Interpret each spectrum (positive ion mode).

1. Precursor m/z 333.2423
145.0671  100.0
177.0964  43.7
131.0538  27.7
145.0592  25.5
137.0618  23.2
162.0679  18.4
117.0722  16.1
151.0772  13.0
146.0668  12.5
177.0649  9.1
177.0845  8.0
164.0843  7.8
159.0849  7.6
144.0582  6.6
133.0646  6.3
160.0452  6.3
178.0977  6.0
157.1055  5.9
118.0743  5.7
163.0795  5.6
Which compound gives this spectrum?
Composition C21H33O3+; not identified further. Much of the strong signal is not assigned to this ion. Observed at 1.3 min. Energy setting: 20.

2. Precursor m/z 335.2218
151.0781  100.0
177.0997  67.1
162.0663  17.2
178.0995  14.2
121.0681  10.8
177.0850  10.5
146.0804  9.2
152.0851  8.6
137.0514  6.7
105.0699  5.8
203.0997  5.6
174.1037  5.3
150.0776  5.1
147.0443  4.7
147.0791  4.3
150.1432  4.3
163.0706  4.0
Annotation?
Fragment formulas: 147.0443 C9H7O2+, 105.0699 C8H9+. Best ion formula, uncertain: C20H31O4+. Much of the strong signal is not assigned to this ion. Observed at 1.3 min. Energy setting: 20.

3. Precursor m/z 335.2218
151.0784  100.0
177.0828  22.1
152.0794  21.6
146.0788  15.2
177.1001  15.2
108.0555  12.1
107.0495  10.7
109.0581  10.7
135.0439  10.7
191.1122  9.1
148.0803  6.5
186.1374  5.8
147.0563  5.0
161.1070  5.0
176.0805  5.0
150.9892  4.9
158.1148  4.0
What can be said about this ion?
Fragment formulas: 135.0439 C8H7O2+, 107.0495 C7H7O+. Best ion formula, uncertain: C20H31O4+. Much of the strong signal is not assigned to this ion. Observed at 1.3 min. Energy setting: 20.

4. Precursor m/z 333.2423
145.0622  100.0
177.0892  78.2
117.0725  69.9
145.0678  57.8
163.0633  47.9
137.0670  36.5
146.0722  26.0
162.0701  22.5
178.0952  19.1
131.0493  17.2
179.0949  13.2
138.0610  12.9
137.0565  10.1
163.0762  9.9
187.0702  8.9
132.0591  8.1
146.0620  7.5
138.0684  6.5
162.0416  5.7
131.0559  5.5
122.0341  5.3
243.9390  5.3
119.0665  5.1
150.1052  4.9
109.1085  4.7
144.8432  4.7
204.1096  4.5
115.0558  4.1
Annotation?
Composition C21H33O3+; not identified further. A better scan would help confirm this. Much of the strong signal is not assigned to this ion. Observed at 1.3 min. Energy setting: 20.

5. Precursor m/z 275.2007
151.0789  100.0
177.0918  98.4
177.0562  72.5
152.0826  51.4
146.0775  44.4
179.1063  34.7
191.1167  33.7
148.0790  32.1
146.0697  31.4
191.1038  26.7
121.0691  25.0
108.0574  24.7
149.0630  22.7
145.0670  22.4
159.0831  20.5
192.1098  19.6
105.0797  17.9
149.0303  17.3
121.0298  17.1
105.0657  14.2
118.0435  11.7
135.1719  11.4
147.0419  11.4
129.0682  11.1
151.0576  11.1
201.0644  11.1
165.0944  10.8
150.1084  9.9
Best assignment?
Main product ions: 179.1063 C11H15O2+, 177.0918 C11H13O2+. Best ion formula, uncertain: C18H27O2+. Much of the strong signal is not assigned to this ion. Observed at 1.2 min. Energy setting: 20.

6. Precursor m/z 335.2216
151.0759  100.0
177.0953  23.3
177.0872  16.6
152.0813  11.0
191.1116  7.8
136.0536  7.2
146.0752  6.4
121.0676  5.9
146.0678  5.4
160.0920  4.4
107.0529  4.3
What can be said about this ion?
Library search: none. Tentative formulas, best first: C20H31O4+ (score 0.16, explains 28%). Observed at 1.2 min. Energy setting: 20.

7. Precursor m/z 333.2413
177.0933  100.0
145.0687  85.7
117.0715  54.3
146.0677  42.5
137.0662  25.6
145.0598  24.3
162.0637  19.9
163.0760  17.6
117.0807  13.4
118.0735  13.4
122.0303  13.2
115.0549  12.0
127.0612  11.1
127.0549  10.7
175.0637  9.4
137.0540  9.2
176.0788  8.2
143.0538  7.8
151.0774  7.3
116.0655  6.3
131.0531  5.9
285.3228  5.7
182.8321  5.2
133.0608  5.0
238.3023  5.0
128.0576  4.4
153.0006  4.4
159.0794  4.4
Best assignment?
Assigned ions: 163.0760 C10H11O2+, 127.0549 C10H7+, 115.0549 C9H7+. Composition C21H33O3+; not identified further. Much of the strong signal is not assigned to this ion. Observed at 1.3 min. Energy setting: 20.

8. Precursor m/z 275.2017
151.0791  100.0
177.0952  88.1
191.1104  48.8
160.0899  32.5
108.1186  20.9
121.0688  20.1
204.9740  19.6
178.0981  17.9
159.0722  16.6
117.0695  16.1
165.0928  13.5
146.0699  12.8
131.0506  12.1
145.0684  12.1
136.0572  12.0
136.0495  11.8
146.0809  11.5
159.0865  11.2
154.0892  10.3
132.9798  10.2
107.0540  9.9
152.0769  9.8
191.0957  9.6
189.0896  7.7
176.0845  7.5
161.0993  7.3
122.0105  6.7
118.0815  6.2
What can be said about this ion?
Best ion formula, uncertain: C18H27O2+. A better scan would help confirm this. Much of the strong signal is not assigned to this ion. Observed at 1.2 min. Energy setting: 20.

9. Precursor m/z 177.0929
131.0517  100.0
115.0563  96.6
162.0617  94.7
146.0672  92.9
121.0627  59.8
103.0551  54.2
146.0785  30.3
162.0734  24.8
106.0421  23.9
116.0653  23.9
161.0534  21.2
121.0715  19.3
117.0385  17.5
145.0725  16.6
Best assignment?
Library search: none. No confident formula. Losses from the precursor: C2H6O to 131.0517. By mass alone: 103.0551 C8H7+. Observed at 1.2 min. Energy setting: 20.

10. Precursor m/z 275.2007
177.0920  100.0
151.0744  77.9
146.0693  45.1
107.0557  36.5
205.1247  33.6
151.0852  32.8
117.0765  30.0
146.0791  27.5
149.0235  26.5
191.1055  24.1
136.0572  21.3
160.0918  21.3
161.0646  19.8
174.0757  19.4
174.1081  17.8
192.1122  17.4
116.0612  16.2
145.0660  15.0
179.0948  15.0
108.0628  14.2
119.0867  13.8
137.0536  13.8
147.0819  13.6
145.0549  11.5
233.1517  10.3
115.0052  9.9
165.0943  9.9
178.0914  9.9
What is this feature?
Main product ions: 191.1055 C12H15O2+, 177.0920 C11H13O2+, 151.0744 C9H11O2+. Best ion formula, uncertain: C18H27O2+. Much of the strong signal is not assigned to this ion. Observed at 1.2 min. Energy setting: 20.

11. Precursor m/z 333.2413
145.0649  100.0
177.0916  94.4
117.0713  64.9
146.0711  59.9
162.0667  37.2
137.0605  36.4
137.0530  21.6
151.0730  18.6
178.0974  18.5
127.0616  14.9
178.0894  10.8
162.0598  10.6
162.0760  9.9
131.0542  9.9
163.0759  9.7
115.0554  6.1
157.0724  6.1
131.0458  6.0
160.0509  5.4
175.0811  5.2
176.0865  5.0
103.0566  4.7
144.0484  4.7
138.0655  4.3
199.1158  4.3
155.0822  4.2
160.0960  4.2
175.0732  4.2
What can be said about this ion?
Tentatively 10-Gingerol, CCCCCCCCCC(O)CC(=O)CCc1ccc(O)c(OC)c1 or a related isomer (C21H34O4, [M+H-H2O]+). A better scan would help confirm this. Confidence 0.70. Observed at 1.3 min. Energy setting: 20.
Possible structures for C21H34O4 [M+H-H2O]+ (probability): 48% 10-Gingerol, CCCCCCCCCC(O)CC(=O)CCc1ccc(O)c(OC)c1; 52% none of these

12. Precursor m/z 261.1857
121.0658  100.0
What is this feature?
Best ion formula, uncertain: C17H25O2+. A better scan would help confirm this. Confidence 0.82. Observed at 1.2 min. Energy setting: 20.
Possible structures for C17H26O3 [M+H-H2O]+ (probability): 18% Paradol, CCCCCCCC(=O)CCc1ccc(O)c(OC)c1; 82% none of these

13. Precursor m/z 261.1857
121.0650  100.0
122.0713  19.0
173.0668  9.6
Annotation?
Best ion formula, uncertain: C17H25O2+. A better scan would help confirm this. Confidence 0.83. Observed at 1.2 min. Energy setting: 20.
Possible structures for C17H26O3 [M+H-H2O]+ (probability): 18% Paradol, CCCCCCCC(=O)CCc1ccc(O)c(OC)c1; 82% none of these

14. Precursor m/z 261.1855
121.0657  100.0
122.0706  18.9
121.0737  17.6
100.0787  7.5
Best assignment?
Best ion formula, uncertain: C17H25O2+. A better scan would help confirm this. Confidence 0.83. Observed at 1.2 min. Energy setting: 20.
Possible structures for C17H26O3 [M+H-H2O]+ (probability): 18% Paradol, CCCCCCCC(=O)CCc1ccc(O)c(OC)c1; 82% none of these

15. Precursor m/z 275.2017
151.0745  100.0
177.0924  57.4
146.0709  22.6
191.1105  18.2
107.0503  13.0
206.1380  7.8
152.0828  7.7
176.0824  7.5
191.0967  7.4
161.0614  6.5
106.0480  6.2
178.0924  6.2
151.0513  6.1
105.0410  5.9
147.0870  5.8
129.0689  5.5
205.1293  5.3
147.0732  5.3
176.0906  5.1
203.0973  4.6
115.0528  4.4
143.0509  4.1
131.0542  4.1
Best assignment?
Best ion formula, uncertain: C18H27O2+. A better scan would help confirm this. Observed at 1.2 min. Energy setting: 20.

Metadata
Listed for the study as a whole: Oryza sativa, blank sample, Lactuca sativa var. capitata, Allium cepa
Mass spectrometer: Waters Xevo G2 Q-Tof
Sample: organism: Zingiber officinale; tissue: leaf, stem
Title: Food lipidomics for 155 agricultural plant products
